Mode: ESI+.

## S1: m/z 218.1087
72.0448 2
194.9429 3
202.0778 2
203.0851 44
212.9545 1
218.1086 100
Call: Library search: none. Ranked ion formulas (unconfirmed): C12H13FN3+ (63% of fragment height). If right, neutral C12H12FN3, [M+H]+. Observed at 190 s.

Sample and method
Instrument: Q Exactive HF
Preparation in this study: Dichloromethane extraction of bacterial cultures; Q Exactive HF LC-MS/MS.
Run type: pooled QC
Project: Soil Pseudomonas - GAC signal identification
Keywords: pseudomonas, two component system, biocontrol, antifungal
Accession: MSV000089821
